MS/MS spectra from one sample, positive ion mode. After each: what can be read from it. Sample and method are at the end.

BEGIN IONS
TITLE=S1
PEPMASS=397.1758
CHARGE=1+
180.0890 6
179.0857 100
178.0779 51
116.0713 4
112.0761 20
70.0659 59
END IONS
[M+H]+ of C22H24N2O5; a weak lead is CC(=O)NCCCC(NC(=O)OCC1c2ccccc2-c2ccccc21)C(=O)O or something close to it. Class: Fluorenes. tR 441 s. CE 55.
Candidates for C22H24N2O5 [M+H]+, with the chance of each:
  14% CC(=O)NCCCC(NC(=O)OCC1c2ccccc2-c2ccccc21)C(=O)O
  5% CC(=O)NC(CCCNC(=O)OCC1c2ccccc2-c2ccccc21)C(=O)O (in silico)
  81% not listed
Peak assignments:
  179.0857 C14H11+
  178.0779 C14H10+•
  112.0761 C6H10NO+
  70.0659 C4H8N+

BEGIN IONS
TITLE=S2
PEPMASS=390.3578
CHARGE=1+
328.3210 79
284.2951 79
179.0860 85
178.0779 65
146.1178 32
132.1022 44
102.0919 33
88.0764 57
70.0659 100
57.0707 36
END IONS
C22H48NO4+; most likely C22H47NO4 as [M+H]+. No structure assigned. tR 453 s. CE 55.
Candidates, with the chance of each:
  30% CCCCCCCCCCCCCCN(CCOCCO)CCOCCO as [M+H]+
  5% CCCCCCCCCCCCCC[N+](CCO)(CCO)CCOCCO as [M]+ (in silico)
  65% not listed
Peak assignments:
  284.2951 C18H38NO+
  146.1178 C7H16NO2+
  132.1022 C6H14NO2+
  102.0919 C5H12NO+
  88.0764 C4H10NO+
  70.0659 C4H8N+
  57.0707 C4H9+

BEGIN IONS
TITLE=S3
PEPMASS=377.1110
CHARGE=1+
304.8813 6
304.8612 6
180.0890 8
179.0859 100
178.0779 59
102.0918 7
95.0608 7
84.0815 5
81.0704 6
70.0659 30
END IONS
Low-mass fragments fit 102.0918 C5H12NO+, 95.0608 C5H7N2+, 84.0815 C5H10N+, 81.0704 C6H9+, 70.0659 C4H8N+. Often a marker: 70.0659 (proline immonium); isomers are possible. Tentative formulas, best first: C19H18N2NaO5+ (score 0.41, explains 77%). tR 443 s. CE 55.

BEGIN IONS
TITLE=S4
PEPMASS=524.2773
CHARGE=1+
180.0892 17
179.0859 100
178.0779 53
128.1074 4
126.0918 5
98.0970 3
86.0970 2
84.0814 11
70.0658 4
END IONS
Ion formula probably C29H38N3O6+. tR 452 s. CE 55.
Peak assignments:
  179.0859 C14H11+
  178.0779 C14H10+•
  126.0918 C7H12NO+
  84.0814 C5H10N+
  70.0658 C4H8N+

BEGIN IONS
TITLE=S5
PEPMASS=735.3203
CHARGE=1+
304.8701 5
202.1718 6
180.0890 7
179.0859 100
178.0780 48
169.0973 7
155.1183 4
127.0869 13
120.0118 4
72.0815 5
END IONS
Low-mass fragments fit 127.0869 C6H11N2O+, 72.0815 C4H10N+. tR 456 s. CE 55.

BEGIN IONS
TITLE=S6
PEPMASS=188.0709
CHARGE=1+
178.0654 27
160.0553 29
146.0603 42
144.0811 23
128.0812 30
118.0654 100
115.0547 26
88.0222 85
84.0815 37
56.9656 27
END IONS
The ion is C11H10NO2+. The spectrum may be mixed. tR 445 s. CE 55.

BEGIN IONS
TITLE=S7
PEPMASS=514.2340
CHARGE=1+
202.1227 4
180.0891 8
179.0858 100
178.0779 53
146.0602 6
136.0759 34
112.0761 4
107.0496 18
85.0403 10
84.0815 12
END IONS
Low-mass fragments fit 146.0602 C9H8NO+, 136.0759 C8H10NO+, 107.0496 C7H7O+, 85.0403 C3H5N2O+, 84.0815 C5H10N+. Often a marker: 136.0759 (tyrosine immonium); isomers are possible. tR 454 s. CE 55.

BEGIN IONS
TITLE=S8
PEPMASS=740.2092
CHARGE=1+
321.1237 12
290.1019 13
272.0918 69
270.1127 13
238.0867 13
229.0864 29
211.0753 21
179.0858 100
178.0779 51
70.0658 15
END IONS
Low-mass fragments fit 70.0658 C4H8N+. Often a marker: 70.0658 (proline immonium); isomers are possible. tR 440 s. CE 55.

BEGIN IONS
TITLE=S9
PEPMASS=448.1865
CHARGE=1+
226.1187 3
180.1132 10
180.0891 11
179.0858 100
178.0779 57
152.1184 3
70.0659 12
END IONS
Ion formula probably C25H26N3O5+. tR 442 s. CE 55.
Peak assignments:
  180.1132 C9H14N3O+
  179.0858 C14H11+
  178.0779 C14H10+•
  70.0659 C4H8N+

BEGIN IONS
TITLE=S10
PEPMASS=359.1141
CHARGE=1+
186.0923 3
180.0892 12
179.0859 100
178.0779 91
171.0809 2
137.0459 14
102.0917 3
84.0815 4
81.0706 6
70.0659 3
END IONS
C20H15N4O3+; most likely C20H14N4O3 as [M+H]+. No structure assigned. tR 452 s. CE 55.
Candidates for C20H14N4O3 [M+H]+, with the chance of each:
  15% O=C(OCC1c2ccccc2-c2ccccc21)n1cnc2c(=O)[nH]cnc21 (in silico)
  85% not listed
Peak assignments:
  179.0859 C14H11+
  178.0779 C14H10+•
  137.0459 C5H5N4O+

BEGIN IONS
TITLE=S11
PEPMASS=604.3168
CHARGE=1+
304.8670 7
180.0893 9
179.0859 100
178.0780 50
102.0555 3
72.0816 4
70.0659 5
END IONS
Tentative formulas, best first: C38H42N3O4+ (score 0.19, explains 60%). tR 456 s. CE 55.

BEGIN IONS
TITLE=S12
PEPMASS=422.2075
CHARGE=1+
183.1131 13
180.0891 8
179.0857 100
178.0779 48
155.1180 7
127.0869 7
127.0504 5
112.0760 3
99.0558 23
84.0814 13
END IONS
Low-mass fragments fit 127.0869 C6H11N2O+, 127.0504 C5H7N2O2+, 99.0558 C4H7N2O+, 84.0814 C5H10N+. Tentative formulas, best first: C16H32N5O6S+ (score 0.09, explains 94%). tR 444 s. CE 55.

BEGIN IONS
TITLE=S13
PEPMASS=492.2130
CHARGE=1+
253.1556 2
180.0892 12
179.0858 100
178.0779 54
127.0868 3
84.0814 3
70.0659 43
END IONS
Ion formula probably C27H30N3O6+. tR 453 s. CE 55.
Peak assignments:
  179.0858 C14H11+
  178.0779 C14H10+•
  70.0659 C4H8N+

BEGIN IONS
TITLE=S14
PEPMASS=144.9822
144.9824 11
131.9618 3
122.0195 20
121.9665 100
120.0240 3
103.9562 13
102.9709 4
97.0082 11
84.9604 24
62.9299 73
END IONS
Reads as inorganic or metal-containing ion. tR 441 s. CE 55.

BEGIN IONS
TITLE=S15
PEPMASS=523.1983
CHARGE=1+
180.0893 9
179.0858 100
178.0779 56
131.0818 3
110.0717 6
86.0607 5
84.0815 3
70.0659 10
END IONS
Low-mass fragments fit 110.0717 C5H8N3+, 86.0607 C4H8NO+, 70.0659 C4H8N+. The spectrum may be mixed. tR 448 s. CE 55.

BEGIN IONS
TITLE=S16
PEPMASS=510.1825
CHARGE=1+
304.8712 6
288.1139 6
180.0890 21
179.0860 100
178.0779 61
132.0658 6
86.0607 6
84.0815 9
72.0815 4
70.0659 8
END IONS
Low-mass fragments fit 132.0658 C5H10NO3+, 86.0607 C4H8NO+, 84.0815 C5H10N+, 70.0659 C4H8N+. tR 450 s. CE 55.

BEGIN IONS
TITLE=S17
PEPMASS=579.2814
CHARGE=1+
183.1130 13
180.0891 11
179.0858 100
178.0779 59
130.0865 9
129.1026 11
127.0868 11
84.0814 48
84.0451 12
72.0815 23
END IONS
Ion formula probably C31H39N4O7+. tR 447 s. CE 55.
Peak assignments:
  183.1130 C9H15N2O2+
  179.0858 C14H11+
  178.0779 C14H10+•
  130.0865 C6H12NO2+
  129.1026 C6H13N2O+
  127.0868 C6H11N2O+
  84.0814 C5H10N+
  84.0451 C4H6NO+
  72.0815 C4H10N+

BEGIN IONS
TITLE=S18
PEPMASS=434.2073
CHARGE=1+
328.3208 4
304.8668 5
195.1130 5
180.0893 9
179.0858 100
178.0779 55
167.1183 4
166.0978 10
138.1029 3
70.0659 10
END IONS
C25H28N3O4+; most likely C25H27N3O4 as [M+H]+. No structure assigned. The spectrum may be mixed. tR 454 s. CE 55.
Candidates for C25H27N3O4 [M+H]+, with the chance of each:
  20% O=C(NCCCC1NC(=O)C2CCCN2C1=O)OCC1c2ccccc2-c2ccccc21 (in silico)
  80% not listed
Peak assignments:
  195.1130 C10H15N2O2+
  179.0858 C14H11+
  178.0779 C14H10+•
  167.1183 C9H15N2O+
  166.0978 C8H12N3O+
  70.0659 C4H8N+

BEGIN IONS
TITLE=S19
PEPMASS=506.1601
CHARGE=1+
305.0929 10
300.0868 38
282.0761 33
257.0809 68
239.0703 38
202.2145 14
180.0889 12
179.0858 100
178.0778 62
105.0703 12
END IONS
Low-mass fragments fit 105.0703 C8H9+. tR 441 s. CE 55.

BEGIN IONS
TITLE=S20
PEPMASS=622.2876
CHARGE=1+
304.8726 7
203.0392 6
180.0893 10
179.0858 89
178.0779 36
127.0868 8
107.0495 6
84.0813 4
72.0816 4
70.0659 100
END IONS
Low-mass fragments fit 127.0868 C6H11N2O+, 107.0495 C7H7O+, 70.0659 C4H8N+. Often a marker: 70.0659 (proline immonium); isomers are possible. Tentative formulas, best first: C32H40N5O8+ (score 0.09, explains 78%). tR 453 s. CE 55.

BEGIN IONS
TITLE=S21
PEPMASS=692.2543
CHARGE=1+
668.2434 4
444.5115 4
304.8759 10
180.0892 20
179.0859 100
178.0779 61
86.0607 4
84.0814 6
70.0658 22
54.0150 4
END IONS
Low-mass fragments fit 84.0814 C5H10N+, 70.0658 C4H8N+. Often a marker: 70.0658 (proline immonium); isomers are possible. tR 448 s. CE 55.

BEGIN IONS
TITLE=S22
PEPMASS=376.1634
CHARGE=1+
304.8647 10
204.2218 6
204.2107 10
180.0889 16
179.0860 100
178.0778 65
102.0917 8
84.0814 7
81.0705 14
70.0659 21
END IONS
Low-mass fragments fit 102.0917 C5H12NO+, 84.0814 C5H10N+, 81.0705 C6H9+. tR 445 s. CE 55.

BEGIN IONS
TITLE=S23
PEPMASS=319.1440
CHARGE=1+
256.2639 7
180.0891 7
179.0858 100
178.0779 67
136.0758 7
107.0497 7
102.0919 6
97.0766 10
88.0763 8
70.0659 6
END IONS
Ion formula probably C20H19N2O2+. Class: Fluorenes. tR 445 s. CE 55.
Peak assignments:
  179.0858 C14H11+
  178.0779 C14H10+•
  136.0758 C8H10NO+
  107.0497 C7H7O+
  97.0766 C5H9N2+
  88.0763 C4H10NO+
  70.0659 C4H8N+

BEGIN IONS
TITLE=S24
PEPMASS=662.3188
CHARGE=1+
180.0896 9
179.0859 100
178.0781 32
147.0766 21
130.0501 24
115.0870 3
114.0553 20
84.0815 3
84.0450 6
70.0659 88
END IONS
Ion formula probably C35H44N5O8+. tR 454 s. CE 55.
Peak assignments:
  179.0859 C14H11+
  178.0781 C14H10+•
  147.0766 C5H11N2O3+
  130.0501 C5H8NO3+
  114.0553 C5H8NO2+
  84.0450 C4H6NO+
  70.0659 C4H8N+

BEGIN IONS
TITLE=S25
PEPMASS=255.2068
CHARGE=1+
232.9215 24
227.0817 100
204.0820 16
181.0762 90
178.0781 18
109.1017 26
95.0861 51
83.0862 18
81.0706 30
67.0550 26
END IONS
Low-mass fragments fit 109.1017 C8H13+, 95.0861 C7H11+, 83.0862 C6H11+, 81.0706 C6H9+, 67.0550 C5H7+. The spectrum may be mixed. tR 446 s. CE 55.

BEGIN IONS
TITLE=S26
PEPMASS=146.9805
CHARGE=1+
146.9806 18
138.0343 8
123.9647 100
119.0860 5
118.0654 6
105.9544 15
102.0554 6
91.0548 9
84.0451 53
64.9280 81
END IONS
Reads as inorganic or metal-containing ion. This scan alone may not settle the call. tR 450 s. CE 55.

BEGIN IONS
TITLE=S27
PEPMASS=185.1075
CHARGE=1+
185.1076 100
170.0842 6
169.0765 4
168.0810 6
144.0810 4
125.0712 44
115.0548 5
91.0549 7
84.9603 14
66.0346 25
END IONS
C12H13N2+; most likely C12H12N2 as [M+H]+. No structure assigned. tR 452 s. CE 55.

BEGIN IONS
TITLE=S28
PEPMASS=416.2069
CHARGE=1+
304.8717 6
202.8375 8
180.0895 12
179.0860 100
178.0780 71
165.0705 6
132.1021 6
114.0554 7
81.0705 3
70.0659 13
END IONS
Ion formula probably C23H30NO6+. tR 442 s. CE 55.
Candidates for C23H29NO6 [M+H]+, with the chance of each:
  21% O=C(OCC1c2ccccc2-c2ccccc21)N(CCOCCO)CCOCCO
  15% O=C(NCCOCCOCCOCCO)OCC1c2ccccc2-c2ccccc21
  64% not listed
Peak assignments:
  179.0860 C14H11+
  178.0780 C14H10+•
  165.0705 C13H9+
  132.1021 C6H14NO2+
  114.0554 C5H8NO2+
  70.0659 C4H8N+

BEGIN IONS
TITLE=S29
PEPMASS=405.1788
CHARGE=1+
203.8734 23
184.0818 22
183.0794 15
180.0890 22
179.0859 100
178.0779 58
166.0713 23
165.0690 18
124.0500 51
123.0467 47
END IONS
C22H26N2NaO4+; most likely C22H26N2O4 as [M+Na]+. No structure assigned. Another ion of the same compound would help confirm this. tR 439 s. CE 55.
Peak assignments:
  183.0794 C11H12NaO+
  179.0859 C14H11+
  178.0779 C14H10+•

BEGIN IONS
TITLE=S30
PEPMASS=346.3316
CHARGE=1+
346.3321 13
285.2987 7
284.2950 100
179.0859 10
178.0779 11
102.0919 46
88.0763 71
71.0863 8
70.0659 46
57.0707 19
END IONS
[M+H]+ of C20H43NO3; a weak lead is 2-[2-(2-hydroxyethoxy)ethyl-tetradecylamino]ethanol, CCCCCCCCCCCCCCN(CCO)CCOCCO or something close to it. tR 452 s. CE 55.
Candidates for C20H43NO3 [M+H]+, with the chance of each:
  53% 2-[2-(2-hydroxyethoxy)ethyl-tetradecylamino]ethanol, CCCCCCCCCCCCCCN(CCO)CCOCCO
  47% not listed
Peak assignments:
  346.3321 C20H44NO3+ precursor
  284.2950 C18H38NO+ loss of C2H6O2
  102.0919 C5H12NO+
  88.0763 C4H10NO+
  71.0863 C5H11+
  70.0659 C4H8N+
  57.0707 C4H9+

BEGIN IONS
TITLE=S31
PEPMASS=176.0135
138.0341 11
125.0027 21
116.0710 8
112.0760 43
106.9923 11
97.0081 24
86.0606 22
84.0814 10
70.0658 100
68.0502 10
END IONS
Low-mass fragments fit 68.0502 C4H6N+. tR 442 s. CE 55.

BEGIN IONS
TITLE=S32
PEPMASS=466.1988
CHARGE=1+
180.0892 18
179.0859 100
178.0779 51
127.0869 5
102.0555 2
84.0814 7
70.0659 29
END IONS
Ion formula probably C25H28N3O6+. tR 443 s. CE 55.
Peak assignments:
  179.0859 C14H11+
  178.0779 C14H10+•
  127.0869 C6H11N2O+
  84.0814 C5H10N+
  70.0659 C4H8N+

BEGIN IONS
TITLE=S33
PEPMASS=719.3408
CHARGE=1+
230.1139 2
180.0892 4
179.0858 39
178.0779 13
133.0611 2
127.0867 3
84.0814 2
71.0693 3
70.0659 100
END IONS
Low-mass fragments fit 70.0659 C4H8N+. Often a marker: 70.0659 (proline immonium); isomers are possible. tR 449 s. CE 55.

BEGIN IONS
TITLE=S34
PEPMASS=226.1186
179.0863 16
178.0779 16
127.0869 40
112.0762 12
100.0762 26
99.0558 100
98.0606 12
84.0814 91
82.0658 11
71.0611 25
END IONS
Ion formula probably C10H16N3O3+. tR 440 s. CE 55.
Peak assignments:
  127.0869 C6H11N2O+ loss of C4H5NO2
  112.0762 C6H10NO+
  100.0762 C5H10NO+
  99.0558 C4H7N2O+
  98.0606 C5H8NO+
  84.0814 C5H10N+
  82.0658 C5H8N+
  71.0611 C3H7N2+

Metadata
Species: Bacteroides thetaiotaomicron
Acquired on: Thermo Q-Exactive HF
Study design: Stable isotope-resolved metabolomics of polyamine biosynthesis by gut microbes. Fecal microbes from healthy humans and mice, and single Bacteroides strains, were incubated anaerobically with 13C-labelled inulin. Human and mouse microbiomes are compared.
Method: Fmoc-derivatization-LC-HRMS
Time: 24 h
Material: microbial cells
Treatment: 13C-labelled inulin tracer
Strain: ATCC 29148
Study: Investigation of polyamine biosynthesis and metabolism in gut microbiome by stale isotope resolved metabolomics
